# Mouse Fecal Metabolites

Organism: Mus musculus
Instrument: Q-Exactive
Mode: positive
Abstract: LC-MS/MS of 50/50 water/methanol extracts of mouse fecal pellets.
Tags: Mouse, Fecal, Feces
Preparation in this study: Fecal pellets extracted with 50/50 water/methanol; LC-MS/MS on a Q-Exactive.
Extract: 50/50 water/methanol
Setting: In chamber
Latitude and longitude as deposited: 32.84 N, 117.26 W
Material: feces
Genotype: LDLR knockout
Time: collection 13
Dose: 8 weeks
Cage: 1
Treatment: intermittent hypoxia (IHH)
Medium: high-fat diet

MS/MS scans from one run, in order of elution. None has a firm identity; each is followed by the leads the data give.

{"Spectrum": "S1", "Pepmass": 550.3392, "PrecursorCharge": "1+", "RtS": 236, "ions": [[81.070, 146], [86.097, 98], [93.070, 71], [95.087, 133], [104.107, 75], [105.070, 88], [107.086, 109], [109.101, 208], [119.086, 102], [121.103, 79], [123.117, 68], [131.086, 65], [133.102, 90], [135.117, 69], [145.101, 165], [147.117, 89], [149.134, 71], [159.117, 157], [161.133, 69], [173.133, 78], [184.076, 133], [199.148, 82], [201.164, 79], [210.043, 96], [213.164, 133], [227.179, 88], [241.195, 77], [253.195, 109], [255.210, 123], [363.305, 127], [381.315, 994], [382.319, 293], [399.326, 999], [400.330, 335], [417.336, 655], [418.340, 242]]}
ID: Fragments: 159.117 C12H15+, 145.101 C11H13+, 109.101 C8H13+, 81.070 C6H9+. The ion is C27H52NO8S+.

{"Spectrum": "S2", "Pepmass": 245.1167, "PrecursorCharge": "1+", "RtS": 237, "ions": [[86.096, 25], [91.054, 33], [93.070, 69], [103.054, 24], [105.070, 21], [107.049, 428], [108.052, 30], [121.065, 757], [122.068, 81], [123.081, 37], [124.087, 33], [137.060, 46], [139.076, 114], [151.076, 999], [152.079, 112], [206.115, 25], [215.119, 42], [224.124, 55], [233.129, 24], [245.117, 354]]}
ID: [M+H]+ of C15H16O3; probably Batatasin IV, COc1cc(O)cc(CCc2ccccc2O)c1 or a near isomer.
Ranked candidates for C15H16O3 [M+H]+: Batatasin IV, COc1cc(O)cc(CCc2ccccc2O)c1: 0.42; COc1cc(O)cc(CCc2ccc(O)cc2)c1: 0.23; batatasin III, COc1cc(O)cc(CCc2cccc(O)c2)c1: 0.09; not listed: 0.26

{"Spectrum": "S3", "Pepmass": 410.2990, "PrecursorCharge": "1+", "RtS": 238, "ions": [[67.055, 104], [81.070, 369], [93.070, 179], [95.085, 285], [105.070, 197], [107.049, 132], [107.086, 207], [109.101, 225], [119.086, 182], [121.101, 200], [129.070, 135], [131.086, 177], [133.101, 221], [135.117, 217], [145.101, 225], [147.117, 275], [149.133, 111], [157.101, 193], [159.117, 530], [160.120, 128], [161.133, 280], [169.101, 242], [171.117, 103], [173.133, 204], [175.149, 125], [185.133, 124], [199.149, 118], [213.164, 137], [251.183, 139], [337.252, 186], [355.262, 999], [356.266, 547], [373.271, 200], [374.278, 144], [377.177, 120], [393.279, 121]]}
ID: [M+H]+ of C24H40O5; probably Muricholic acid, CC(CCC(=O)O)C1CCC2C3C(O)C(O)C4CC(O)CCC4(C)C3CCC12C or a near isomer. Likely class: Steroids and steroid derivatives. The selected precursor is its M+1 isotope peak.

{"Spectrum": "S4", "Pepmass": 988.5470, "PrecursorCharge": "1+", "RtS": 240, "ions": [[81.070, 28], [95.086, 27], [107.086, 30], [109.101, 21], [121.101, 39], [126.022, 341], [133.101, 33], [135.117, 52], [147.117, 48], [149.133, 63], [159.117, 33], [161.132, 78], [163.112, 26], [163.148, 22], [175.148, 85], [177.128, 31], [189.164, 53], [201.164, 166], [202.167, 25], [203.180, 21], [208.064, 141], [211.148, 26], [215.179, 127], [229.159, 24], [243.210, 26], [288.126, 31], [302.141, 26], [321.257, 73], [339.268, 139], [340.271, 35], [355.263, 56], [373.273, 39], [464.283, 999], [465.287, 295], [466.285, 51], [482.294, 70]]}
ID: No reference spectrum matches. No formula scored well. By mass alone: 161.132 C12H17+, 149.133 C11H17+, 135.117 C10H15+.

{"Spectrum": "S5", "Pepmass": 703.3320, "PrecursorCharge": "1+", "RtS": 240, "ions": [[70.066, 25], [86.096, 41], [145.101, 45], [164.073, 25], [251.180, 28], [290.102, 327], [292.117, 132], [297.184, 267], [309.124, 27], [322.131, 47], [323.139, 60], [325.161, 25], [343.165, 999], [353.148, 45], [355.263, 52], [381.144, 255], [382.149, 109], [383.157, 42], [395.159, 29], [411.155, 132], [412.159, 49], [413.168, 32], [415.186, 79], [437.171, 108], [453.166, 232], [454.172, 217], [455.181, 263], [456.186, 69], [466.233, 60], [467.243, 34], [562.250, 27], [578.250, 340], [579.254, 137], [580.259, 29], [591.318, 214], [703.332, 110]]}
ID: Likely formula C38H46N4O9 ([M+H]+, ion C38H47N4O9+).

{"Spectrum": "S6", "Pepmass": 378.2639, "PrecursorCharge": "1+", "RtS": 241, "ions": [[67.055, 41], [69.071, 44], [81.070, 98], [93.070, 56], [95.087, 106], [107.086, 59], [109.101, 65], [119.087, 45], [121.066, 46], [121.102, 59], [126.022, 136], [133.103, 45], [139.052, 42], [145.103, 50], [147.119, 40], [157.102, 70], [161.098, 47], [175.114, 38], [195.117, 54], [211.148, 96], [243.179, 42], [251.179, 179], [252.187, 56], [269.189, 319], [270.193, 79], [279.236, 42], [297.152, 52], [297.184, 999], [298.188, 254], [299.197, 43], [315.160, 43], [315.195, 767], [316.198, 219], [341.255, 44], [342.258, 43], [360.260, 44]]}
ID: Likely formula C22H32O4 ([M+NH4]+, ion C22H36NO4+).

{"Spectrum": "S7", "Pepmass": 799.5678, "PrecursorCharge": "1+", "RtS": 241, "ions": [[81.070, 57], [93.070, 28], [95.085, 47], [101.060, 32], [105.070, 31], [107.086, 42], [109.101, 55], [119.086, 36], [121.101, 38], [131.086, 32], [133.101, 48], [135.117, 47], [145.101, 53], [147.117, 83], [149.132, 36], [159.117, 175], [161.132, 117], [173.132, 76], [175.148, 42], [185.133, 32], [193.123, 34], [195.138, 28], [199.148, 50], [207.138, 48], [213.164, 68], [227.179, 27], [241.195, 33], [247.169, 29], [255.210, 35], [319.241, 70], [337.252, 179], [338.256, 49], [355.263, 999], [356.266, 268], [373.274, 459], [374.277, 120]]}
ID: Ion formula probably C48H79O9+. This ion alone may not settle the call.

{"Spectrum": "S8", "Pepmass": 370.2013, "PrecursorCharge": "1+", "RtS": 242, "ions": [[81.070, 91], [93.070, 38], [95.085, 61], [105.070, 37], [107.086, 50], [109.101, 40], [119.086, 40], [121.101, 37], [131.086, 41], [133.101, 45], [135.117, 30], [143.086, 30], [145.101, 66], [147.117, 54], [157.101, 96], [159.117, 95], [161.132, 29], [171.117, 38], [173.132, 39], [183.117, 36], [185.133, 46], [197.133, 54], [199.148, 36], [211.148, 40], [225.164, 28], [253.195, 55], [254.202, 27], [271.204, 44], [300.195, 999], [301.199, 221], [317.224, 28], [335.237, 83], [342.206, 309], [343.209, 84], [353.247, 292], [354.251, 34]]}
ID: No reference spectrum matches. Tentative formulas, best first: C22H28NO4+ 0.33. Precursor loses CO to 342.206. By mass alone: 159.117 C12H15+, 157.101 C12H13+, 81.070 C6H9+.

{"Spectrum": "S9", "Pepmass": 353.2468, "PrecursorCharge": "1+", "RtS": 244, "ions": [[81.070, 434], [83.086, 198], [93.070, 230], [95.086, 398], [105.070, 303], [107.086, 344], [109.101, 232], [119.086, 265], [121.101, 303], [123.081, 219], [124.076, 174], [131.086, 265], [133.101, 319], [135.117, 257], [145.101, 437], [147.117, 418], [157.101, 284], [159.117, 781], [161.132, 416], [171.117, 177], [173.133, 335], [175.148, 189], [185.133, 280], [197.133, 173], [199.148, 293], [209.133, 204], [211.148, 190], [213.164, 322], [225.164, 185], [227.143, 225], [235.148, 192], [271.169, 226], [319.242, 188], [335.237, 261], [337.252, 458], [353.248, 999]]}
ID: The ion is C24H33O2+. A better scan would help confirm this.

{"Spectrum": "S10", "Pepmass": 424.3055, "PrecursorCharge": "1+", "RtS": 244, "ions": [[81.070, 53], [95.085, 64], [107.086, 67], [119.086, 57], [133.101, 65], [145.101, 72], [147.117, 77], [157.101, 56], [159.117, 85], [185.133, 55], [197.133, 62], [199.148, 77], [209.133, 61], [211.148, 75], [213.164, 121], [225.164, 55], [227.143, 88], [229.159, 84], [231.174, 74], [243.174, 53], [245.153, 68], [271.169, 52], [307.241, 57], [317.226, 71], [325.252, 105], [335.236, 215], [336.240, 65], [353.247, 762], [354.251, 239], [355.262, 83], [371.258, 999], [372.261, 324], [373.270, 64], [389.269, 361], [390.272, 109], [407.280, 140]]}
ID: [M+NH4]+ of C24H38O5; probably 3-alpha-7-beta-12-keto, CC(CCC(=O)O)C1CCC2C3C(O)CC4CC(O)CCC4(C)C3CC(=O)C12C or a near isomer. Likely class: Steroids and steroid derivatives.
Ranked candidates for C24H38O5 [M+NH4]+: 3-alpha-7-beta-12-keto, CC(CCC(=O)O)C1CCC2C3C(O)CC4CC(O)CCC4(C)C3CC(=O)C12C: 0.46; CC(CCC(=O)O)C1CCC2C3C(=O)C(O)C4CC(O)CCC4(C)C3CCC12C: 0.05; 3alpha,12beta-Dihydroxy-11-oxo-5beta-cholan-24-oic Acid, CC(CCC(=O)O)C1CCC2C3CCC4CC(O)CCC4(C)C3C(=O)C(O)C12C: 0.04; CC(CCC(=O)O)C1CCC2C3OC(=O)CC4CC(O)CCC4(C)C3CCC12C: 0.03; CC(CCC(=O)O)C1CC(=O)C2C3CCC4CC(O)CCC4(C)C3CC(O)C12C: 0.03; not listed: 0.39

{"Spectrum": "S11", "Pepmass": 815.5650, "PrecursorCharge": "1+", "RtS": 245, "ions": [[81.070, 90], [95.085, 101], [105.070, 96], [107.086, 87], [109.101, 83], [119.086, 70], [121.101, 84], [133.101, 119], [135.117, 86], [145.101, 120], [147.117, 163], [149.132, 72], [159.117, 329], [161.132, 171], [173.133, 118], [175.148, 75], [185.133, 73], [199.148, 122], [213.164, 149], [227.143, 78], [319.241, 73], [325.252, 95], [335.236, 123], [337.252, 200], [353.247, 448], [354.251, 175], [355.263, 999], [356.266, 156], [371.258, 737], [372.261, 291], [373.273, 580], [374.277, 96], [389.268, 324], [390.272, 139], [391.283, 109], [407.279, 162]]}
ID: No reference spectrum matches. No formula scored well. By mass alone: 161.132 C12H17+, 159.117 C12H15+, 147.117 C11H15+.

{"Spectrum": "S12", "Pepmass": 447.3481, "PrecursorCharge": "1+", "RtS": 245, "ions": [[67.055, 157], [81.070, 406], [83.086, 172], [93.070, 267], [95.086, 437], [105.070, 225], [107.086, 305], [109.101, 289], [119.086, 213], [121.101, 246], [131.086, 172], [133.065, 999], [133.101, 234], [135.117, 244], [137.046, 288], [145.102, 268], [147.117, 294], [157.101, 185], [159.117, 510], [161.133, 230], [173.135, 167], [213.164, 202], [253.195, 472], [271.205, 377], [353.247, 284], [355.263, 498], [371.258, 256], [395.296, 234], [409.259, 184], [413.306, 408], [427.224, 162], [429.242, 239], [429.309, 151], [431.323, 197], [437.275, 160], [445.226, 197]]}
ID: Ion formula probably C28H47O4+. A better scan would help confirm this.

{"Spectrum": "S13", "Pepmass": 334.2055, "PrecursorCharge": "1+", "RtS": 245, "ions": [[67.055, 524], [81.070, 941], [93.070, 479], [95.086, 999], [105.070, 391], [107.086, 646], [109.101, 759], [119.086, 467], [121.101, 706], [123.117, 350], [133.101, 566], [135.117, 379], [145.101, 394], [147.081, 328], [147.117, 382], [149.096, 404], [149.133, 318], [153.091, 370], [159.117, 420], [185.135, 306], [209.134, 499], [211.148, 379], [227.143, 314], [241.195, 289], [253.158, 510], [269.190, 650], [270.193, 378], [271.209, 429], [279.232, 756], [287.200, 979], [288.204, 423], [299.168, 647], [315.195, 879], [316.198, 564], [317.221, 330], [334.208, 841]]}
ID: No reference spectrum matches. No formula scored well. Precursor loses H2O + NH3 to 299.168. By mass alone: 109.101 C8H13+, 95.086 C7H11+, 81.070 C6H9+.

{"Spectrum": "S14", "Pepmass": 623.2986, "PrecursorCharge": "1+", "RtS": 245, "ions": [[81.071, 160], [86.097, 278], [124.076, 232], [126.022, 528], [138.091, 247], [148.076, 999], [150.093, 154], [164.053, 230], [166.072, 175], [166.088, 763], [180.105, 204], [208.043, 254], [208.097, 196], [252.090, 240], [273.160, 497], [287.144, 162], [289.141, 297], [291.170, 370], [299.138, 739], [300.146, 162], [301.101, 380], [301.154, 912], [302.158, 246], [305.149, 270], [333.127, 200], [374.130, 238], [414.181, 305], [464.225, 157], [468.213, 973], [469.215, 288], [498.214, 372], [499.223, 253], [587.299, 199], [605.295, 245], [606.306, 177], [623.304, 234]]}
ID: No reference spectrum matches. No formula scored well. By mass alone: 86.097 C5H12N+, 81.071 C6H9+. Often a marker: 86.097 (leucine or isoleucine immonium); isomers are possible.

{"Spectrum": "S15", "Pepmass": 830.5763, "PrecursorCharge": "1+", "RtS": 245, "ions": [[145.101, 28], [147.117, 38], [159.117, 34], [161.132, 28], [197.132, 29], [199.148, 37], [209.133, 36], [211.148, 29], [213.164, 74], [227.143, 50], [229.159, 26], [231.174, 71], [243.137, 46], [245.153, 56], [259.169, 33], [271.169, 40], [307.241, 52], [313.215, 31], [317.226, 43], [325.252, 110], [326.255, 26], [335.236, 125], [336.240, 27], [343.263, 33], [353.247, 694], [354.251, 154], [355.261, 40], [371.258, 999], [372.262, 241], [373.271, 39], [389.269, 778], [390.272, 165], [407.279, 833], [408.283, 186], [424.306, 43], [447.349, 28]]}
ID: [2M+NH4]+ of C24H38O5; probably 3-Dehydrocholic acid, CC(CCC(=O)O)C1CCC2C3C(O)CC4CC(=O)CCC4(C)C3CC(O)C12C or a near isomer. Likely class: Steroids and steroid derivatives. This ion alone may not settle the call.

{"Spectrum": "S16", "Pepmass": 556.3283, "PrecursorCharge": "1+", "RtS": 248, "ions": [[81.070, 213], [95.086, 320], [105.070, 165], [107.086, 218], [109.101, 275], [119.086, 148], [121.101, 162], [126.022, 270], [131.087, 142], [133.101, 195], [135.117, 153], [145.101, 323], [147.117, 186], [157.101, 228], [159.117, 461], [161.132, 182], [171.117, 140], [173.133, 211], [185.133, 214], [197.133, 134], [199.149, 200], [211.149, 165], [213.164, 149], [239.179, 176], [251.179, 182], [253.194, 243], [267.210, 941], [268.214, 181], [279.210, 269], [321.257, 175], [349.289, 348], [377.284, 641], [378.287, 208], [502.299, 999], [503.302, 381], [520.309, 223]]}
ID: Likely formula C29H49NO7S ([M+H]+, ion C29H50NO7S+).
